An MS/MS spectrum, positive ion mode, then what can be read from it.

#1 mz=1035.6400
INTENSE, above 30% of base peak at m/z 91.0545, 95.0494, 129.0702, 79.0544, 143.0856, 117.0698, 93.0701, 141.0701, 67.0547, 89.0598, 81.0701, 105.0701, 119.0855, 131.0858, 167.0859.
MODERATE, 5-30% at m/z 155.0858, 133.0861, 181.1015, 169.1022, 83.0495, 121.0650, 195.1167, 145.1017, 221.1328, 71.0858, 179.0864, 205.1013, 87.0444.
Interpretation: By mass alone: 169.1022 C13H13+, 155.0858 C12H11+, 145.1017 C11H13+, 143.0856 C11H11+, 141.0701 C11H9+, 131.0858 C10H11+, 129.0702 C10H9+, 119.0855 C9H11+, 117.0698 C9H9+, 105.0701 C8H9+, 93.0701 C7H9+, 91.0545 C7H7+, 89.0598 C4H9O2+, 87.0444 C4H7O2+, 81.0701 C6H9+, 79.0544 C6H7+, 71.0858 C5H11+, 67.0547 C5H7+. Commonly read as 91.0545 (benzyl or tropylium), 89.0598 (polyethylene glycol unit), though other structures fit. Elutes at 4.4 min.

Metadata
Sample origin: Homo sapiens
Acquired on: Q Exactive
Sample metadata: method: C18 reverse phase, positive ESI, Q Exactive; material: feces; extract: ethanol-water (9:1); time: day 2
